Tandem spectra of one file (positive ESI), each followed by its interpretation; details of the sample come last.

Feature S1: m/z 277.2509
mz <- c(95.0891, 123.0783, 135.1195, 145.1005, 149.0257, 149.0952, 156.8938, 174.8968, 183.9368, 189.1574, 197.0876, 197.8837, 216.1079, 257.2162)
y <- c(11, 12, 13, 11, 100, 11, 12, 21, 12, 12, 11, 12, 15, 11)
Best ion formula, uncertain: C19H33O+. A better scan would help confirm this. Some main peaks are unassigned, so the spectrum may be mixed. It comes off at 12.1 min.

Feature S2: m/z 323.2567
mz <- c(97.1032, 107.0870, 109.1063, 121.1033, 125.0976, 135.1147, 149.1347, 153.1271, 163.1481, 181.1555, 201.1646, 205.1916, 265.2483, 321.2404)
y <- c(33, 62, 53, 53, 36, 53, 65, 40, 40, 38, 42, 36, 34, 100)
Best ion formula, uncertain: C20H35O3+. It comes off at 10.6 min.

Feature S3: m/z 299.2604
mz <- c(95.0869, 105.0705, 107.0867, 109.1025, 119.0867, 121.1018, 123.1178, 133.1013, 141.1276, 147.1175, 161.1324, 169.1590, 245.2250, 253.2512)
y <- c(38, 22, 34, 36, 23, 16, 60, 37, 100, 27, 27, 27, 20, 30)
[M+H]+ of C18H34O3; best candidate, uncertain: 10-Oxooctadecanoic acid, CCCCCCCCC(=O)CCCCCCCCC(=O)O. Class: Fatty Acyls. It comes off at 10.7 min.
Peak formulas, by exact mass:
  m/z 95.0869 C7H11+
  m/z 105.0705 C8H9+ (loss of C10H26O3)
  m/z 107.0867 C8H11+ (loss of C10H24O3)
  m/z 109.1025 C8H13+ (loss of C10H22O3)
  m/z 119.0867 C9H11+ (loss of C9H24O3)
  m/z 121.1018 C9H13+ (loss of C9H22O3)
  m/z 123.1178 C9H15+ (loss of C9H20O3)
  m/z 133.1013 C10H13+ (loss of C8H22O3)
  m/z 141.1276 C9H17O+ (loss of C9H18O2)
  m/z 147.1175 C11H15+ (loss of C7H20O3)
  m/z 161.1324 C12H17+ (loss of C6H18O3)
  m/z 169.1590 C11H21O+ (loss of C7H14O2)
  m/z 245.2250 C18H29+ (loss of 3 H2O)
  m/z 253.2512 C17H33O+ (loss of CH2O2)
Ranked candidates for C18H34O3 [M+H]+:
  10-Oxooctadecanoic acid, CCCCCCCCC(=O)CCCCCCCCC(=O)O: 63%
  FA 18:1+1O, CCCCCCCCC1OC1CCCCCCCC(=O)O: 4%
  something else: 33%

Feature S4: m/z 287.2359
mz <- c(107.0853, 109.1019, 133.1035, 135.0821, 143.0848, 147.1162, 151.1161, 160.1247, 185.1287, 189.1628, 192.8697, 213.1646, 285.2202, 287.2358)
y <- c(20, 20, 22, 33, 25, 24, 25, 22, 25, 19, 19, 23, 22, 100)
Best ion formula, uncertain: C20H31O+. It comes off at 11.9 min.

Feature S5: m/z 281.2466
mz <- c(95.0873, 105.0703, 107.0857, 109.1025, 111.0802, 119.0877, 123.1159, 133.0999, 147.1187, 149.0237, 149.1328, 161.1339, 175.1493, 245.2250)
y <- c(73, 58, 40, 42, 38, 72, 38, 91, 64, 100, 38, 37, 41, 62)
The ion is C18H33O2+. It comes off at 12.0 min.
Peak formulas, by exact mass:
  m/z 95.0873 C7H11+ (loss of C11H22O2)
  m/z 105.0703 C8H9+ (loss of C10H24O2)
  m/z 107.0857 C8H11+ (loss of C10H22O2)
  m/z 109.1025 C8H13+ (loss of C10H20O2)
  m/z 111.0802 C7H11O+ (loss of C11H22O)
  m/z 123.1159 C9H15+ (loss of C9H18O2)
  m/z 133.0999 C10H13+ (loss of C8H20O2)
  m/z 147.1187 C11H15+ (loss of C7H18O2)
  m/z 149.1328 C11H17+ (loss of C7H16O2)
  m/z 245.2250 C18H29+ (loss of 2 H2O)

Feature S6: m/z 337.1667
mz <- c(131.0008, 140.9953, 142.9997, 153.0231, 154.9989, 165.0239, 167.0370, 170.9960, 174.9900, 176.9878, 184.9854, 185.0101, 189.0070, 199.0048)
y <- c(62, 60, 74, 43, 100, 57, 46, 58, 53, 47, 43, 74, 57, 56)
Likely metal adduct ion. A better scan would help confirm this. It comes off at 11.9 min.

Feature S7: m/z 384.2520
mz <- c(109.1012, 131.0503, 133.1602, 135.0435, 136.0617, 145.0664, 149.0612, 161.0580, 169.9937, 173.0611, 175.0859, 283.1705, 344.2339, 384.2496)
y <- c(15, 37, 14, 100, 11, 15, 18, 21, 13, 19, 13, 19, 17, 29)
[M+H]+ of C24H33NO3; a weak lead is guineensine, CC(C)CNC(=O)C=CC=CCCCCCCC=Cc1ccc2c(c1)OCO2 or something close to it. Class: Benzodioxoles. It comes off at 11.0 min.
Peak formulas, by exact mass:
  m/z 109.1012 C8H13+
  m/z 131.0503 C9H7O+
  m/z 135.0435 C8H7O2+
  m/z 145.0664 C10H9O+
  m/z 149.0612 C9H9O2+
  m/z 161.0580 C10H9O2+
  m/z 173.0611 C11H9O2+
  m/z 283.1705 C19H23O2+ (loss of C5H11NO)
  m/z 384.2496 C24H34NO3+ precursor
Ranked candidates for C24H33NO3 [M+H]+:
  guineensine, CC(C)CNC(=O)C=CC=CCCCCCCC=Cc1ccc2c(c1)OCO2: 36%
  something else: 64%

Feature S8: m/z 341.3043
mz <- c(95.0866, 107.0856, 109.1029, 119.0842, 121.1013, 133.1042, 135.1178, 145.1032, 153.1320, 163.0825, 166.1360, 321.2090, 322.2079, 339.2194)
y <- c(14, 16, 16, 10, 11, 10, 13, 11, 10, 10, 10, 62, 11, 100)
The ion is C21H41O3+. A better scan would help confirm this. Some main peaks are unassigned, so the spectrum may be mixed. It comes off at 10.6 min.

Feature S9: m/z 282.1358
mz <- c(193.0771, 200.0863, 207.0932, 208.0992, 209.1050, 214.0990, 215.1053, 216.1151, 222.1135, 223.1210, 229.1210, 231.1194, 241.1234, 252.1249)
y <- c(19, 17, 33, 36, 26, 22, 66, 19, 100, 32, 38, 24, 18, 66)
Losses from the precursor: CH2O to 252.1249, C2H4O2 to 222.1135. It comes off at 11.6 min.

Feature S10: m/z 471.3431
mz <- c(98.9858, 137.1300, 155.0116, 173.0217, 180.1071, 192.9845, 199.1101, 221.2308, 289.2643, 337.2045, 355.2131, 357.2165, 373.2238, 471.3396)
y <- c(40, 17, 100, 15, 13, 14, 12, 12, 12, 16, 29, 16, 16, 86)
Best ion formula, uncertain: C28H48NaO4+. Another ion of the same compound would help confirm this. It comes off at 10.9 min.

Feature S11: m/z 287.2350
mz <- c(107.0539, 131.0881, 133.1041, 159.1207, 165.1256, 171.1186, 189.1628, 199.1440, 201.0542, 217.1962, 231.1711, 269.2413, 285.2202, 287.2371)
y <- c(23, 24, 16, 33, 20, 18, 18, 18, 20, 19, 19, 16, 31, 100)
Best ion formula, uncertain: C20H31O+. A better scan would help confirm this. Some main peaks are unassigned, so the spectrum may be mixed. It comes off at 11.4 min.

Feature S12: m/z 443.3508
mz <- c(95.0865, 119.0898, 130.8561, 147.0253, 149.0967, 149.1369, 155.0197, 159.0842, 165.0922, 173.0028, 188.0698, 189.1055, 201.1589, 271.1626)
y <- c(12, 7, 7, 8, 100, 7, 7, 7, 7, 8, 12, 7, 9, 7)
Best ion formula, uncertain: C29H47O3+. It comes off at 12.1 min.
Peak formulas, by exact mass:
  m/z 95.0865 C7H11+
  m/z 149.0967 C10H13O+
  m/z 165.0922 C10H13O2+
Ranked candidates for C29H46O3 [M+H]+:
  7-Oxocholesteryl acetate, CC(=O)OC1CCC2(C)C(=CC(=O)C3C2CCC2(C)C(C(C)CCCC(C)C)CCC32)C1: 30%
  something else: 70%

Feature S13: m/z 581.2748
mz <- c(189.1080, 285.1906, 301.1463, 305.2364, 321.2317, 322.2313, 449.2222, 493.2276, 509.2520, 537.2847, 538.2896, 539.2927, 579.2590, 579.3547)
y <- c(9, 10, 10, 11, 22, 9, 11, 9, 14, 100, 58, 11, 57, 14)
Ion C34H37N4O5+, likely [M+H]+ of C34H36N4O5; structure open. A better scan would help confirm this. It comes off at 11.0 min.
Peak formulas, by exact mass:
  m/z 285.1906 C13H25N4O3+
  m/z 493.2276 C30H29N4O3+ (loss of C4H8O2)
  m/z 509.2520 C31H33N4O3+ (loss of C3H4O2)
  m/z 537.2847 C33H37N4O3+ (loss of CO2)
Ranked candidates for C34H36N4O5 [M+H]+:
  C=Cc1c2[nH]c(c1C)C=C1NC(=C3c4[nH]c(c(C)c4C(=O)C3C(=O)O)C=c3[nH]c(c(C)c3CC)=C2)C(CCC(=O)O)C1C: 32%
  C=Cc1c(C)c2cc3nc(c(CC(=O)O)c4[nH]c(cc5nc(cc1[nH]2)C(C)=C5CC)c(C)c4C(=O)O)C(CCC=O)C3C: 6%
  CCC1=C(C)c2cc3nc(cc4[nH]c(c5c6[nH]c(cc1n2)c(C)c6C(=O)OC5=O)C(CCC(=O)O)C4C)C(C)=C3C(C)C: 5%
  something else: 57%

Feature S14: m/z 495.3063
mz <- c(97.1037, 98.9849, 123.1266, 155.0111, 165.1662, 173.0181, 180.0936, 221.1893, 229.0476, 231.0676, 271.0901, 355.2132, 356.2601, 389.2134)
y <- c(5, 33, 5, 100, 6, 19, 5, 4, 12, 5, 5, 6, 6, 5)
Best ion formula, uncertain: C24H48O8P+. It comes off at 10.8 min.
Peak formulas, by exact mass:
  m/z 98.9849 H4O4P+
  m/z 221.1893 C15H25O+

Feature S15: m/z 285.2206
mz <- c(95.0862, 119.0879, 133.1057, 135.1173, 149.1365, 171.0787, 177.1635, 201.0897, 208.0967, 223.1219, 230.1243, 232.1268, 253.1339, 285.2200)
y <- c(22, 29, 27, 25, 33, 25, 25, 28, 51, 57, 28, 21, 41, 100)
Best ion formula, uncertain: C20H29O+. A better scan would help confirm this. Some main peaks are unassigned, so the spectrum may be mixed. It comes off at 11.2 min.

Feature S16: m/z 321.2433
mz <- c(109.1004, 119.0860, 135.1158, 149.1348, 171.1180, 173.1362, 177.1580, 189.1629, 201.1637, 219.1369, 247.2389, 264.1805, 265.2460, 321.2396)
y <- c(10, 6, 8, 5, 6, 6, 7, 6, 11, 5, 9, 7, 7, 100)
Best ion formula, uncertain: C18H34NaO3+. Another ion of the same compound would help confirm this. It comes off at 10.7 min.

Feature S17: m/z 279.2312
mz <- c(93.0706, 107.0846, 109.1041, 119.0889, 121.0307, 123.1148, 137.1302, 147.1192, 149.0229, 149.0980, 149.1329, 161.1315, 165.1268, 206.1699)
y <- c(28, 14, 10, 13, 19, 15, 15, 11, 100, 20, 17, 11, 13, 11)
The ion is C18H31O2+. A better scan would help confirm this. Some main peaks are unassigned, so the spectrum may be mixed. It comes off at 11.2 min.

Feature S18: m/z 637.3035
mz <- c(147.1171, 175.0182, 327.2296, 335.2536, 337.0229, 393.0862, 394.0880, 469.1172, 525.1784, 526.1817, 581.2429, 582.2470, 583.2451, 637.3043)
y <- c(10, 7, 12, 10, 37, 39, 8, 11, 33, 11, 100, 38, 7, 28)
Best ion formula, uncertain: C33H51O8P2+. It comes off at 12.3 min.
Peak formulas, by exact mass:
  m/z 147.1171 C11H15+
  m/z 393.0862 C15H23O8P2+
  m/z 469.1172 C21H27O8P2+ (loss of C12H24)
  m/z 525.1784 C25H35O8P2+ (loss of C8H16)
  m/z 581.2429 C29H43O8P2+ (loss of C4H8)
  m/z 637.3043 C33H51O8P2+ precursor
Ranked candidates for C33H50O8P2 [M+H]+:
  CC(C)(C)c1ccc(OP2(=O)OCC3(CO2)COP(=O)(Oc2ccc(C(C)(C)C)cc2C(C)(C)C)OC3)c(C(C)(C)C)c1: 47%
  something else: 53%

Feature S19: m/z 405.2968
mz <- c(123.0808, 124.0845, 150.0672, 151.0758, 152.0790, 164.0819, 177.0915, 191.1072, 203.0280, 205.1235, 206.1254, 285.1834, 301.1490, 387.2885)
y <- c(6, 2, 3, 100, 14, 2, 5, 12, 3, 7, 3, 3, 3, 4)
[M+H]+ of C25H40O4; a weak lead is 11'-Carboxy-gamma-chromanol, Cc1c(O)cc2c(c1C)OC(C)(CCCC(C)CCCC(C)CCC(=O)O)CC2 or something close to it. It comes off at 11.2 min.
Peak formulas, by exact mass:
  m/z 123.0808 C8H11O+
  m/z 151.0758 C9H11O2+
  m/z 177.0915 C11H13O2+
  m/z 191.1072 C12H15O2+
  m/z 205.1235 C13H17O2+
Ranked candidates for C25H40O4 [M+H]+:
  11'-Carboxy-gamma-chromanol, Cc1c(O)cc2c(c1C)OC(C)(CCCC(C)CCCC(C)CCC(=O)O)CC2: 68%
  something else: 32%

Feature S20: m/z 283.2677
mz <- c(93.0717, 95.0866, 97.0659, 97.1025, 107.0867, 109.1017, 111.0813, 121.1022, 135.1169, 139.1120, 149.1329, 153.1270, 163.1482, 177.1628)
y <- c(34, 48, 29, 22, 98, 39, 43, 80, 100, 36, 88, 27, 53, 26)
By mass alone: 97.1025 C7H13+, 95.0866 C7H11+. It comes off at 10.3 min.

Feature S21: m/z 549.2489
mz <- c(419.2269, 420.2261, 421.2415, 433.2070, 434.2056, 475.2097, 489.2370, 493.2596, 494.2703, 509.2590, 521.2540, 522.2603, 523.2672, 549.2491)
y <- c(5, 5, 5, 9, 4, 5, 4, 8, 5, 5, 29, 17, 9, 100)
Losses from the precursor: CO to 521.2540. It comes off at 11.6 min.

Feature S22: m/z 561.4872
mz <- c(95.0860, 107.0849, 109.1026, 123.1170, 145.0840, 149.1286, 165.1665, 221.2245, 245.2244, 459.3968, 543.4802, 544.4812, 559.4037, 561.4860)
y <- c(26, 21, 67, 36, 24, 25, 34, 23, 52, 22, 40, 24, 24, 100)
Best ion formula, uncertain: C36H65O4+. It comes off at 12.0 min.

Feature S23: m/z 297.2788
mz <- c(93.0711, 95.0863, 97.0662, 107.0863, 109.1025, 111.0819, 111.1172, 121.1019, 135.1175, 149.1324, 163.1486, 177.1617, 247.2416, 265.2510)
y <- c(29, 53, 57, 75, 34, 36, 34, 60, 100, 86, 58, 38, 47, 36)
Tentatively the lipid FA 18:1 methyl ester (C19H36O2, [M+H]+). It comes off at 12.0 min.
Peak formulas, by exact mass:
  m/z 93.0711 C7H9+
  m/z 95.0863 C7H11+
  m/z 97.0662 C6H9O+
  m/z 107.0863 C8H11+ (loss of C11H26O2)
  m/z 109.1025 C8H13+ (loss of C11H24O2)
  m/z 111.0819 C7H11O+ (loss of C12H26O)
  m/z 111.1172 C8H15+ (loss of C11H22O2)
  m/z 121.1019 C9H13+ (loss of C10H24O2)
  m/z 135.1175 C10H15+ (loss of C9H22O2)
  m/z 149.1324 C11H17+ (loss of C8H20O2)
  m/z 163.1486 C12H19+ (loss of C7H18O2)
  m/z 247.2416 C18H31+ (loss of CH6O2)
  m/z 265.2510 C18H33O+ (loss of CH4O)

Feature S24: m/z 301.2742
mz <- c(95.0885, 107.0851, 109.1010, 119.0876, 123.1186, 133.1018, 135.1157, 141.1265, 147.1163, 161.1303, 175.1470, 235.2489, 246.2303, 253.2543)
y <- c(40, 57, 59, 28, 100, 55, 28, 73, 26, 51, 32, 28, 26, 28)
Candidate ion formulas, none certain: C18H37O3+ 0.57. Top candidate: [M+H]+ of C18H36O3. Under C18H37O3+: assigned ions: 253.2543 C17H33O+, 147.1163 C11H15+, 141.1265 C9H17O+, 135.1157 C10H15+, 133.1018 C10H13+, 123.1186 C9H15+, 109.1010 C8H13+, 107.0851 C8H11+. It comes off at 10.6 min.

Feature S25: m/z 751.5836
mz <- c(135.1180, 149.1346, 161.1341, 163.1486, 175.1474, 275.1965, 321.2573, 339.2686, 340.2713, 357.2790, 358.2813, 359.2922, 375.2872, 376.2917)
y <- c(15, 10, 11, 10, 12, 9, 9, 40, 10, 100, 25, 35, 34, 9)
[M+H]+ of C48H78O6; a weak lead is CC(CCC(=O)O)C1CCC2C3CCC4CC(OC(=O)CCC(C)C5CCC6C7CCC8CC(O)CCC8(C)C7CC(O)C56C)CCC4(C)C3CCC12C or something close to it. Class: Steroids and steroid derivatives. It comes off at 10.3 min.
Peak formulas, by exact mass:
  m/z 135.1180 C10H15+
  m/z 161.1341 C12H17+
  m/z 163.1486 C12H19+
  m/z 175.1474 C13H19+
  m/z 321.2573 C24H33+
  m/z 339.2686 C24H35O+
  m/z 357.2790 C24H37O2+
  m/z 359.2922 C24H39O2+
  m/z 375.2872 C24H39O3+
Ranked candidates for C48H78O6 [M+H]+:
  CC(CCC(=O)O)C1CCC2C3CCC4CC(OC(=O)CCC(C)C5CCC6C7CC(O)C8CC(O)CCC8(C)C7CCC56C)CCC4(C)C3CCC12C: 12%
  CC(CCC(=O)OC1CCC2(C)C(CCC3C2CC(O)C2(C)C(C(C)CCC(=O)O)CCC32)C1)C1CCC2C3CCC4CC(O)CCC4(C)C3CCC12C: 9%
  CC(CCC(=O)O)C1CCC2C3CCC4CC(OC(=O)CCC(C)C5CCC6C7CCC8CC(O)CCC8(C)C7CC(O)C56C)CCC4(C)C3CCC12C: 8%
  CC(CCC(=O)OC1CCC2(C)C(C1)CC(O)C1C2CCC2(C)C(C(C)CCC(=O)O)CCC12)C1CCC2C3CCC4CC(O)CCC4(C)C3CCC12C (in silico): 6%
  CC(CCC(=O)O)C1CCC2C3CCC4CC(OC(=O)CCC(C)C5CCC6C7C(O)CC8CC(O)CCC8(C)C7CCC56C)CCC4(C)C3CCC12C: 5%
  something else: 60%

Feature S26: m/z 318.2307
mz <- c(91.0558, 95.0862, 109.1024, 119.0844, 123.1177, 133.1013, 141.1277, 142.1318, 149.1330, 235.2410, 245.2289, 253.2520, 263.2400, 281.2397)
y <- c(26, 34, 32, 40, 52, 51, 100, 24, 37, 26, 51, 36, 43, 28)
By mass alone: 123.1177 C9H15+, 109.1024 C8H13+, 95.0862 C7H11+. It comes off at 10.8 min.

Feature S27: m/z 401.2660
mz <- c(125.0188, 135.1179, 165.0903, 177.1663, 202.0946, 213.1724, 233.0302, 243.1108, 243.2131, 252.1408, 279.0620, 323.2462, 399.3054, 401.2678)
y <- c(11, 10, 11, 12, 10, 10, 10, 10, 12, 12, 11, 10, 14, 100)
Best ion formula, uncertain: C23H38NaO4+. Another ion of the same compound would help confirm this. It comes off at 11.6 min.

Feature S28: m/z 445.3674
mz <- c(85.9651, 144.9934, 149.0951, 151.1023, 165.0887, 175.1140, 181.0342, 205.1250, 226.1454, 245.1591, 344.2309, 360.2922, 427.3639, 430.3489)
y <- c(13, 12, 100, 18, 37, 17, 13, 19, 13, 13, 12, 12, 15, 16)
Best ion formula, uncertain: C29H49O3+. Some main peaks are unassigned, so the spectrum may be mixed. It comes off at 12.2 min.

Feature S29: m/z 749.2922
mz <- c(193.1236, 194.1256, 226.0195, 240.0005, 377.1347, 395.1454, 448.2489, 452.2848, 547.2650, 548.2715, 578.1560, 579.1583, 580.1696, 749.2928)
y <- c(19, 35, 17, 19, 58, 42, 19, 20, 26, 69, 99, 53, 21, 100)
Ion C42H46NaO11+, likely [M+Na]+ of C42H46O11; structure open. It comes off at 10.9 min.
Peak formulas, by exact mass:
  m/z 193.1236 C12H17O2+
  m/z 749.2928 C42H46NaO11+ precursor
Ranked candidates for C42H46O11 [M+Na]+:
  CC(=CCOc1c2c(cc3occc13)OC1(C=C2)OC(CCC(C)=CCOc2c3ccoc3cc3oc(=O)ccc23)C(C)(C)O1)CCC(O)C(C)(C)O: 37%
  Paradisin A, CC(=CCOc1c2ccoc2cc2oc(=O)ccc12)CCC(OC(C)(C)C(O)CCC(C)=CCOc1c2ccoc2cc2oc(=O)ccc12)C(C)(C)O: 19%
  CC(=CCOc1c2c(cc3ccoc13)OC1(C=C2)OC(CCC(C)=CCOc2c3ccoc3cc3oc(=O)ccc23)C(C)(C)O1)CCC(O)C(C)(C)O: 4%
  something else: 40%

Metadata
Sample origin: Homo sapiens
Mass spectrometer: maXis
Study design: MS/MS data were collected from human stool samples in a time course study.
Method: maXis instrument, MS/MS
Material: stool
Project: Human Stool Study from Human Stool
Keywords: Human, Time Course, Stool
